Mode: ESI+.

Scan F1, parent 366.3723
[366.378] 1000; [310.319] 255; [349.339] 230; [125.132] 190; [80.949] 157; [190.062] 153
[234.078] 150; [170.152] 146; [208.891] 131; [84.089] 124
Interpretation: Fragments with one fitting formula: 125.132 C9H17+. tR 8.6 min.

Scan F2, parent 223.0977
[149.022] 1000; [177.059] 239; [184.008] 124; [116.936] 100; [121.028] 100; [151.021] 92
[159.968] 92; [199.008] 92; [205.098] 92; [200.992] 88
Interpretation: Ion formula probably C12H15O4+. Much of the strong signal is not assigned to this ion. tR 3.7 min.

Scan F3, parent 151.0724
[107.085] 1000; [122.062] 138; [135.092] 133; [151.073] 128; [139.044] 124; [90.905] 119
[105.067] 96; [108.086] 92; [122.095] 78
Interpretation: No confident match or formula. tR 3.1 min.

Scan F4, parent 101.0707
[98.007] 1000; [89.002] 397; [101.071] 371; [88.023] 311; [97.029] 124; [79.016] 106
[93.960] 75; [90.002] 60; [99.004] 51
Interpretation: Ion formula probably C4H9N2O+. This scan alone may not settle the call. Much of the strong signal is not assigned to this ion. tR 10.1 min.

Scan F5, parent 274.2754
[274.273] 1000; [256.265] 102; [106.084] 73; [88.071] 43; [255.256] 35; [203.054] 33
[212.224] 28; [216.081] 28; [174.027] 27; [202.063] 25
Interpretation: Ion formula C16H36NO2+; adduct and structure open. tR 11.5 min.

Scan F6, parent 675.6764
[338.344] 1000 [C22H44NO+]; [339.346] 271; [322.320] 170; [97.102] 159 [C7H13+]; [321.318] 141; [135.114] 74 [C5H15N2O2+]
[303.300] 57 [C17H39N2O2+]; [240.230] 55; [338.284] 55; [282.280] 54 [C18H36NO+]
Interpretation: A weak lead: FA 22:1 amide, C22H43NO, [2M+H]+. Another ion of the same compound would help confirm this. tR 7.9 min.

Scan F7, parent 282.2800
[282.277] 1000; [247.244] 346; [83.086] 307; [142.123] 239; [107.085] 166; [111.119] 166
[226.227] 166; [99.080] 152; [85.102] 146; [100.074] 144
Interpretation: Candidate ion formulas, none certain: C18H36NO+ (score 0.35, explains 38%). Fragments with one fitting formula: 142.123 C8H16NO+, 85.102 C6H13+, 83.086 C6H11+. tR 6.5 min.

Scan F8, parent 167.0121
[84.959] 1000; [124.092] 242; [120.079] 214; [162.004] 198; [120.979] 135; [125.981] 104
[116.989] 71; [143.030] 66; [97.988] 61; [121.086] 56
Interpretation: Reads as calcium adduct ion (CaC5H7N2O2+). tR 12.6 min.

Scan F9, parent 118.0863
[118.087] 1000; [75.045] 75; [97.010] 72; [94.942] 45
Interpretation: Ion formula C5H12NO2+; adduct and structure open. tR 2.1 min.

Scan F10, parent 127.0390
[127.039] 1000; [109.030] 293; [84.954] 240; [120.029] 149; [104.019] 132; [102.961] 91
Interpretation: Ion formula probably C6H7O3+. tR 2.3 min.

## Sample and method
Instrument: maXis 4G
Method: direct injection, maXis 4G
Run type: blank
Study: AMG Bloom Attack untreated supernatant
